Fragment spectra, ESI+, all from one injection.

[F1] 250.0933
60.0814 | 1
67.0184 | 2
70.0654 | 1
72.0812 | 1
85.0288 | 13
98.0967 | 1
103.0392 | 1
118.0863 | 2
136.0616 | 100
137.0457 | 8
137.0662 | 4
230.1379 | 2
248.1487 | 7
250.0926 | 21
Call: C10H12N5O3+; most likely C10H11N5O3 as [M+H]+. No structure assigned. This scan alone may not settle the call. tR 29 s.

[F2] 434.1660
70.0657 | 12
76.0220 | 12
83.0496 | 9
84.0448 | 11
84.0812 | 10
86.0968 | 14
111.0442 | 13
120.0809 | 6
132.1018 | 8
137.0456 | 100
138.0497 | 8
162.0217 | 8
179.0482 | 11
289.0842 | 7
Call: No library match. No confident formula. Low-mass fragments fit 86.0968 C5H12N+, 84.0448 C4H6NO+, 70.0657 C4H8N+. tR 29 s.

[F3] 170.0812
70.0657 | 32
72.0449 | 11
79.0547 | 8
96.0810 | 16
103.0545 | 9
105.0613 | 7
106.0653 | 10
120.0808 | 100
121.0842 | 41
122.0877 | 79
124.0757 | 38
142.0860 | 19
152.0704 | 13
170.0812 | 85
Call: Composition C8H12NO3+; not identified further. This scan alone may not settle the call. tR 38 s.

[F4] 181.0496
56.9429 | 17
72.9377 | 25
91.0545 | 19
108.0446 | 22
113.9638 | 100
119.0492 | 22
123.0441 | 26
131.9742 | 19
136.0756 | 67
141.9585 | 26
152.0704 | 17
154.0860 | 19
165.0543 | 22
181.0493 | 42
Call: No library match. No confident formula. Low-mass fragments fit 91.0545 C7H7+. Possible markers: 91.0545 (benzyl or tropylium). tR 42 s.

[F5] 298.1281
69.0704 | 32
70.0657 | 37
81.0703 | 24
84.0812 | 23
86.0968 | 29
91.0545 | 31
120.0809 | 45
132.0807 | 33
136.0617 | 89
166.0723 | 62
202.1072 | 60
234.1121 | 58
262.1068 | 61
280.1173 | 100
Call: C14H20NO6+; most likely C14H19NO6 as [M+H]+. No structure assigned. This scan alone may not settle the call. tR 28 s.

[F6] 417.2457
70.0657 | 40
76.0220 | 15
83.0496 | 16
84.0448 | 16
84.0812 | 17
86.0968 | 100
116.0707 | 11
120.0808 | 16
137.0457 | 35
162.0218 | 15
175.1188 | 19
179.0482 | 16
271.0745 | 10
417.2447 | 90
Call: C17H33N6O6+; most likely C17H32N6O6 as [M+H]+. No structure assigned. This scan alone may not settle the call. tR 41 s.

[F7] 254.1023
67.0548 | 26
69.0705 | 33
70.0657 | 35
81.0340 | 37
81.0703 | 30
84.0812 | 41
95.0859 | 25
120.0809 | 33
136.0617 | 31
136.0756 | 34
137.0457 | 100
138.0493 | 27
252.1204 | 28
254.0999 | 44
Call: Tentative composition C12H16NO5+. This scan alone may not settle the call. tR 41 s.

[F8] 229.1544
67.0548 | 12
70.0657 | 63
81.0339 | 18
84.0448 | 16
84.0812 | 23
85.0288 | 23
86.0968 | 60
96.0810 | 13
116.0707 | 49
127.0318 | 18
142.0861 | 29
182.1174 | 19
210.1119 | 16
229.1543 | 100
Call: Fragments: 142.0861 C7H12NO2+, 116.0707 C5H10NO2+, 86.0968 C5H12N+, 85.0288 C4H5O2+, 84.0812 C5H10N+, 70.0657 C4H8N+. Tentative composition C11H21N2O3+. tR 31 s.
Ranked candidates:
Leucylproline, CC(C)CC(N)C(=O)N1CCCC1C(=O)O as [M+H]+: 0.06
isoproterenol, CC(C)NCC(O)c1ccc(O)c(O)c1 as [M+NH4]+: 0.05
other: 0.89

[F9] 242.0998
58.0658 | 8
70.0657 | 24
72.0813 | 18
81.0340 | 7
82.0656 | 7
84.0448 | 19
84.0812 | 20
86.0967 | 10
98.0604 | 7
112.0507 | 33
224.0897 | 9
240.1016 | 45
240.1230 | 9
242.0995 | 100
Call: Fragment formulas: 224.0897 C9H15NNaO4+, 86.0967 C5H12N+, 84.0812 C5H10N+, 84.0448 C4H6NO+, 72.0813 C4H10N+, 70.0657 C4H8N+. Tentative composition C9H17NNaO5+. tR 32 s.
Ranked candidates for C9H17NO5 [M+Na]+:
pantothenic acid, CC(C)(CO)C(O)C(=O)NCCC(=O)O: 0.17
other: 0.83

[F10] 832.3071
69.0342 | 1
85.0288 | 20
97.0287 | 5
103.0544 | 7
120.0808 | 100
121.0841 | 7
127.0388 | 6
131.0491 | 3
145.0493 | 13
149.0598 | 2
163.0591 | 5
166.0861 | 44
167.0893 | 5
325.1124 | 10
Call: Fragment formulas: 166.0861 C9H12NO2+, 120.0808 C8H10N+, 85.0288 C4H5O2+. Tentative composition C33H54NO23+. tR 41 s.

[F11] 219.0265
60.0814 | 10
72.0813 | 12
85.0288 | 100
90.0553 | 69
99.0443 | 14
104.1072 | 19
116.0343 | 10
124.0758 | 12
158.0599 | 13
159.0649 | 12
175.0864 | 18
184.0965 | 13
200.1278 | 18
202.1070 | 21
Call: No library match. No confident formula. Low-mass fragments fit 99.0443 C5H7O2+, 90.0553 C3H8NO2+, 85.0288 C4H5O2+. Possible markers: 85.0288 (the acylcarnitine marker). tR 26 s.

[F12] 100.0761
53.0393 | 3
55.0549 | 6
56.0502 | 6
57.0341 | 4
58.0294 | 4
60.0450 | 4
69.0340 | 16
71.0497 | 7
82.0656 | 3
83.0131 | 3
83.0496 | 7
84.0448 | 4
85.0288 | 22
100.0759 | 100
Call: Assigned ions: 83.0496 C5H7O+, 71.0497 C4H7O+, 69.0340 C4H5O+, 55.0549 C4H7+. Composition C5H10NO+; not identified further. tR 30 s.

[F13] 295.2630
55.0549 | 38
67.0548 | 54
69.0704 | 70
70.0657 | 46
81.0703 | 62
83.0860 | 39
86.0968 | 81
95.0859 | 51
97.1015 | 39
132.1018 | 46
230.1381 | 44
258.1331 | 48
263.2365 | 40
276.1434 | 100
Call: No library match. No confident formula. Low-mass fragments fit 86.0968 C5H12N+, 81.0703 C6H9+, 69.0704 C5H9+. Possible markers: 86.0968 (leucine or isoleucine immonium). tR 36 s.

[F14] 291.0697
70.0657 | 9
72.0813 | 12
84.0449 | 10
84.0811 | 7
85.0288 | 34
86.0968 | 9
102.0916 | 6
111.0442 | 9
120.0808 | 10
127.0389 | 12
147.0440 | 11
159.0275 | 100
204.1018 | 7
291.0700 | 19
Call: Fragment formulas: 127.0389 C6H7O3+, 120.0808 C8H10N+, 85.0288 C4H5O2+, 84.0449 C4H6NO+, 72.0813 C4H10N+, 70.0657 C4H8N+. [M+Na]+ of C10H12N4O5; best candidate, uncertain: Inosine, O=c1nc[nH]c2c1ncn2C1OC(CO)C(O)C1O. Class: Purine nucleosides. tR 30 s.
Ranked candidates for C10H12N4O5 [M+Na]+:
Inosine, O=c1nc[nH]c2c1ncn2C1OC(CO)C(O)C1O: 0.51
O=C1N=CN=C2C1C=NN2C1OC(CO)C(O)C1O: 0.03
other: 0.46

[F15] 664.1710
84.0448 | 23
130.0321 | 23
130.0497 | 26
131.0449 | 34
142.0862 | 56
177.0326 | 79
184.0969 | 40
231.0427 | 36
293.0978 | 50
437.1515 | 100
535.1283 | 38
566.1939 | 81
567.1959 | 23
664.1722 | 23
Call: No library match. No confident formula. Precursor loses H3PO4 to 566.1939, C5H7NO3 to 535.1283. Low-mass fragments fit 130.0497 C5H8NO3+, 84.0448 C4H6NO+. Possible markers: 84.0448 (glutamate or glutamine fragment). tR 37 s.

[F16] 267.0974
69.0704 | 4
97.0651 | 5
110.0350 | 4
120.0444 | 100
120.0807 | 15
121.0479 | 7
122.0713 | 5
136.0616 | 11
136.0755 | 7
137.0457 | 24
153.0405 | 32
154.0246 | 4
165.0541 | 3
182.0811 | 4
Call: Main product ions: 137.0457 C4H9O5+, 136.0616 C4H10NO4+, 120.0807 C8H10N+, 120.0444 C7H6NO+. [M+H]+ of C12H14N2O5; best candidate, uncertain: Aminobenzoyl-glutamate, Nc1ccc(C(=O)NC(CCC(=O)O)C(=O)O)cc1. Class: Carboxylic acids and derivatives. tR 37 s.
Ranked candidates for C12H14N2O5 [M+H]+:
Aminobenzoyl-glutamate, Nc1ccc(C(=O)NC(CCC(=O)O)C(=O)O)cc1: 0.70
other: 0.30

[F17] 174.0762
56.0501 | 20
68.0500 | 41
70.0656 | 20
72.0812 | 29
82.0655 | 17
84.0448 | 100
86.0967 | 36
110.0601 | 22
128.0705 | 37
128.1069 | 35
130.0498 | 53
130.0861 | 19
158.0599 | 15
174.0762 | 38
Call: Fragments: 130.0498 C5H8NO3+, 128.0705 C6H10NO2+, 84.0448 C4H6NO+, 68.0500 C4H6N+. C7H12NO4+; most likely C7H11NO4 as [M+H]+. No structure assigned. tR 27 s.

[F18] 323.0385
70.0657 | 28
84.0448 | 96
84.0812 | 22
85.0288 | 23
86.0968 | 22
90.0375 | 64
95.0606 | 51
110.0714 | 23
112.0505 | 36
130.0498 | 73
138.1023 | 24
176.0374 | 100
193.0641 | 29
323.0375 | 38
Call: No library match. Ranked ion formulas (unconfirmed): C8H12N4O8P+ 0.30. Low-mass fragments fit 130.0498 C5H8NO3+, 95.0606 C5H7N2+, 84.0448 C4H6NO+. Possible markers: 84.0448 (glutamate or glutamine fragment). tR 30 s.

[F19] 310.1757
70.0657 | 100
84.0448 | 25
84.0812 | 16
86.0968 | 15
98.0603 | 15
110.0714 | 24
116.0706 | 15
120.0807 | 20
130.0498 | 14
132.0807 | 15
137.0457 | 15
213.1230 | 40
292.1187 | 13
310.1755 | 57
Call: [M+H]+ of C15H23N3O4; a weak lead is Pro-Pro-Pro, O=C(O)C1CCCN1C(=O)C1CCCN1C(=O)C1CCCN1 or something close to it. tR 29 s.
Ranked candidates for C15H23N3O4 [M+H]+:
Pro-Pro-Pro, O=C(O)C1CCCN1C(=O)C1CCCN1C(=O)C1CCCN1: 0.65
other: 0.35

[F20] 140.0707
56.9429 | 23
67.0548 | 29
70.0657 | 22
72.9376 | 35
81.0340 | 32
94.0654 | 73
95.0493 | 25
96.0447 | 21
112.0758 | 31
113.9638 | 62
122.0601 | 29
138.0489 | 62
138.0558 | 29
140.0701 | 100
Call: Tentative composition C7H10NO2+. This scan alone may not settle the call. tR 33 s.

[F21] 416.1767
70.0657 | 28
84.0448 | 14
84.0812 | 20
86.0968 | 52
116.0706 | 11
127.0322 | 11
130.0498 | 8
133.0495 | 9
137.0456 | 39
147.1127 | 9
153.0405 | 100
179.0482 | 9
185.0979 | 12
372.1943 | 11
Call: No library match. Ranked ion formulas (unconfirmed): C16H26N5O8+ 0.09. Low-mass fragments fit 86.0968 C5H12N+, 84.0812 C5H10N+, 70.0657 C4H8N+. Possible markers: 84.0812 (lysine or pipecolate immonium), 70.0657 (proline immonium). tR 31 s.

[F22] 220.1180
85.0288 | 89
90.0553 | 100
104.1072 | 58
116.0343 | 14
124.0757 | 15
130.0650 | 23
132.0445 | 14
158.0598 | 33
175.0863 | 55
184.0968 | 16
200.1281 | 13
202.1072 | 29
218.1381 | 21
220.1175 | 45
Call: Fragment formulas: 104.1072 C5H14NO+, 90.0553 C3H8NO2+, 85.0288 C4H5O2+. [M+H]+ of C9H17NO5; best candidate, uncertain: pantothenic acid, CC(C)(CO)C(O)C(=O)NCCC(=O)O. Class: Organooxygen compounds. tR 26 s.
Ranked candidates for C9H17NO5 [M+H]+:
pantothenic acid, CC(C)(CO)C(O)C(=O)NCCC(=O)O: 0.65
CC(C)(CO)C(O)C(=O)OCCC(N)=O: 0.09
3-[(2,4-dihydroxy-4-methylpentanoyl)amino]propanoic acid, CC(C)(O)CC(O)C(=O)NCCC(=O)O: 0.05
3-[(3,5-dihydroxy-3-methylpentanoyl)amino]propanoic acid, CC(O)(CCO)CC(=O)NCCC(=O)O: 0.04
other: 0.17

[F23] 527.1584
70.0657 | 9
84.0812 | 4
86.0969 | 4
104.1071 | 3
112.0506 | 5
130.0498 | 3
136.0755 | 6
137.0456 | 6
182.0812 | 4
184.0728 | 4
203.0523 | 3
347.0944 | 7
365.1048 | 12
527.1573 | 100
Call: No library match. No confident formula. Precursor loses C12H20O10 to 203.0523. Low-mass fragments fit 112.0506 C4H6N3O+, 84.0812 C5H10N+, 70.0657 C4H8N+. Possible markers: 84.0812 (lysine or pipecolate immonium), 70.0657 (proline immonium). tR 29 s.

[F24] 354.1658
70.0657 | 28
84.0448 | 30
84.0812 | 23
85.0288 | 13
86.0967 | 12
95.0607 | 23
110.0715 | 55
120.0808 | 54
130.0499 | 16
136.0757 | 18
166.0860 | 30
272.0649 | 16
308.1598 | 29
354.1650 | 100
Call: Tentative composition C16H24N3O6+. tR 36 s.
Ranked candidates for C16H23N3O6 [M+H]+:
COC(C)CCC(C(=O)OC(=O)C(N)Cc1cnc[nH]1)=C(C)C(=O)O: 0.07
other: 0.93

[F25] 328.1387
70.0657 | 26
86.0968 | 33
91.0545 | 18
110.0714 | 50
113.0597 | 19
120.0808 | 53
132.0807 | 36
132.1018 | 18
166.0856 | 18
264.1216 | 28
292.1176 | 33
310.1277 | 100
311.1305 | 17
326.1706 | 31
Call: Assigned ions: 310.1277 C15H20NO6+, 292.1176 C15H18NO5+, 132.0807 C9H10N+, 120.0808 C8H10N+. Tentative composition C15H22NO7+. tR 27 s.

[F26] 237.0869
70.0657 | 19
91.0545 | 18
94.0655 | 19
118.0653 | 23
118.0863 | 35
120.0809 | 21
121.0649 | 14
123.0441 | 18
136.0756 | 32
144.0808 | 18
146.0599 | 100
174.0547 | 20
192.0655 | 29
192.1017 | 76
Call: Peaks explained: 146.0599 C9H8NO+, 136.0756 C8H10NO+. [M+H]+ of C11H12N2O4, probably Formylkynurenine, NC(CC(=O)c1ccccc1NC=O)C(=O)O. tR 37 s.
Ranked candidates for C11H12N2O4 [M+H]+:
Formylkynurenine, NC(CC(=O)c1ccccc1NC=O)C(=O)O: 0.80
N=CC(=O)NC(Cc1ccc(O)cc1)C(=O)O (in silico): 0.03
other: 0.17

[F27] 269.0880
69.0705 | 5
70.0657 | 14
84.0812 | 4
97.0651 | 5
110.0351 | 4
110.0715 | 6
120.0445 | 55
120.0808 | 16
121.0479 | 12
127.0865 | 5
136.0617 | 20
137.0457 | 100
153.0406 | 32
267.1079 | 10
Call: Fragment formulas: 137.0457 C5H5N4O+, 120.0445 C7H6NO+. [M+H]+ of C10H12N4O5; a weak lead is Inosine, O=c1nc[nH]c2c1ncn2C1OC(CO)C(O)C1O or something close to it. tR 36 s.
Ranked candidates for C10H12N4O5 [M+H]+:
Inosine, O=c1nc[nH]c2c1ncn2C1OC(CO)C(O)C1O: 0.43
Allopurinol riboside, OCC1OC(n2ncc3c(O)ncnc32)C(O)C1O: 0.13
other: 0.44

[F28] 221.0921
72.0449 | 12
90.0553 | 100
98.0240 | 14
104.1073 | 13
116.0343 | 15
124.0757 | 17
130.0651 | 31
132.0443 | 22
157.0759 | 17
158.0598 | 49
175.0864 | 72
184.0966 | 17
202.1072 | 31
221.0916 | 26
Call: Peaks explained: 175.0864 C10H11N2O+, 90.0553 C3H8NO2+. [M+H]+ of C11H12N2O3; best candidate, uncertain: Oxindolylalanine, NC(CC1C(=O)Nc2ccccc21)C(=O)O. tR 32 s.
Ranked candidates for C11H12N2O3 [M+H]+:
Oxindolylalanine, NC(CC1C(=O)Nc2ccccc21)C(=O)O: 0.54
2-(3-amino-2-oxo-3,4-dihydro-1H-quinolin-4-yl)acetic acid, NC1C(=O)Nc2ccccc2C1CC(=O)O: 0.04
2-amino-3-(3-hydroxyindol-3-yl)propanoic acid, NC(CC1(O)C=Nc2ccccc21)C(=O)O: 0.04
O=C(O)C1CC2(O)c3ccccc3NC2N1: 0.04
other: 0.34

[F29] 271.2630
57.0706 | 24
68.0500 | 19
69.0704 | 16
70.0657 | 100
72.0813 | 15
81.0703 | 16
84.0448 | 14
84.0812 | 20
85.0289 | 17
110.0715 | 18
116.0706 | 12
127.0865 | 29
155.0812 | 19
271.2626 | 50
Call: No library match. No confident formula. Low-mass fragments fit 70.0657 C4H8N+, 68.0500 C4H6N+, 57.0706 C4H9+. Possible markers: 70.0657 (proline immonium). tR 41 s.

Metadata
Organism or sample type: Mus musculus
Acquired on: Q Exactive Plus
Strain: C3H/HeJ
Time: 17 days after infection
Material: liver
Treatment: infected, benznidazole
Method: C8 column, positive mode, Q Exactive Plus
Health: acute Chagas disease
Study: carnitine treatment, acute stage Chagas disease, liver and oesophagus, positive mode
